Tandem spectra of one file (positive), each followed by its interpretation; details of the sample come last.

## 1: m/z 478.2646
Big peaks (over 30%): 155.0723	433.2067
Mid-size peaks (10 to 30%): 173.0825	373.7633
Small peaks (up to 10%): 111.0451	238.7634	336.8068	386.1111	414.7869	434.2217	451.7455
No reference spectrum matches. Formula: undetermined. Mass differences fit C2H7N to 433.2067. Small ions: 111.0451 C6H7O2+. Retention 675 s.

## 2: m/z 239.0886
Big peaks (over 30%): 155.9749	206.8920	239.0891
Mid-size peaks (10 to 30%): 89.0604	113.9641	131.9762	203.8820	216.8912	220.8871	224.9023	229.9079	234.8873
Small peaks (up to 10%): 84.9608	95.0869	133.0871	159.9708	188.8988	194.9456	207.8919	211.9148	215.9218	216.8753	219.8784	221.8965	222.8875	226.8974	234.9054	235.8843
Composition C10H16NaO5+; not identified further. This ion alone may not settle the call. Some main peaks are unassigned, so the spectrum may be mixed. Retention 676 s.

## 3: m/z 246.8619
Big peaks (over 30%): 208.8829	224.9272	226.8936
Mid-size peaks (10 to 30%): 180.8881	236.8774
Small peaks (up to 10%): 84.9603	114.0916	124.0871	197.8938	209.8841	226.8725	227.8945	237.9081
Reads as inorganic or metal-containing ion. Estimated probability 0.80. Retention 679 s.

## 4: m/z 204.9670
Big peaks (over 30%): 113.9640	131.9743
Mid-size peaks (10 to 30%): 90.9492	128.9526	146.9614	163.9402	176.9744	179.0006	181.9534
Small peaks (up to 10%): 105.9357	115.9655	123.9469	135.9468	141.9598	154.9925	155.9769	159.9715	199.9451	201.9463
Reads as inorganic or metal-containing ion. Estimated probability 0.80. Retention 680 s.

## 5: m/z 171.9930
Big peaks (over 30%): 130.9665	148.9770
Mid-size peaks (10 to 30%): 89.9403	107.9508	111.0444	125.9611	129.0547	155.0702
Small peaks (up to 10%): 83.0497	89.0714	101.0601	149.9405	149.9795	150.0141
Reads as inorganic or metal-containing ion. Estimated probability 0.80. Retention 680 s.

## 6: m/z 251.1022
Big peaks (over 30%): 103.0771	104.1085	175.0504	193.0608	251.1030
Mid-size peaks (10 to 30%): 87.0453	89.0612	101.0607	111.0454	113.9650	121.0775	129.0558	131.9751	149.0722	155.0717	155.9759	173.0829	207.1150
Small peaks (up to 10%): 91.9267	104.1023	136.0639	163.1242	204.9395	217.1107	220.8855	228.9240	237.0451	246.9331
Likely formula C12H14N2O4 ([M+H]+, ion C12H15N2O4+). Estimated probability 0.85. Retention 682 s.
Annotated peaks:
- 87.0453: C4H7O2+
- 89.0612: C4H9O2+
- 101.0607: C5H9O2+
- 111.0454: C6H7O2+
- 121.0775: C7H9N2+
- 129.0558: C6H9O3+
- 136.0639: C7H8N2O+•
- 149.0722: C8H9N2O+
- 163.1242: C10H15N2+ (loss of C2O4)
- 175.0504: C9H7N2O2+ (loss of C3H8O2)
- 193.0608: C9H9N2O3+ (loss of C3H6O)
- 207.1150: C11H15N2O2+ (loss of CO2)
- 251.1030: precursor

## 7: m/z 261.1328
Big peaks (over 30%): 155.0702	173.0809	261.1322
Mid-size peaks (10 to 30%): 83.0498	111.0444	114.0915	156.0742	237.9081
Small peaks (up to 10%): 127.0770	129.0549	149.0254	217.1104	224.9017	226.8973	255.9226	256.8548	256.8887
Probably not a sample metabolite as such: magnesium adduct ion, MgC12H19N3O2+. Estimated probability 0.65. Retention 683 s.

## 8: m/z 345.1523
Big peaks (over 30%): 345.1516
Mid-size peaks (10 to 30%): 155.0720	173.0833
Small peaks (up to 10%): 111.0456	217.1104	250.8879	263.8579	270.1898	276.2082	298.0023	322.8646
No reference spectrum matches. Formula: undetermined. Small ions: 111.0456 C6H7O2+. Retention 685 s.

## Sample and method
Source: Homo sapiens
Instrument: Q Exactive
Study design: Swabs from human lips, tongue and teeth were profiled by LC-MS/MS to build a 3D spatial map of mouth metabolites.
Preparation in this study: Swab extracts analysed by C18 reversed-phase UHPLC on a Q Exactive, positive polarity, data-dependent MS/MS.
Method: C18 RP-UHPLC, Q Exactive, positive mode
Material: mouth swab
Project: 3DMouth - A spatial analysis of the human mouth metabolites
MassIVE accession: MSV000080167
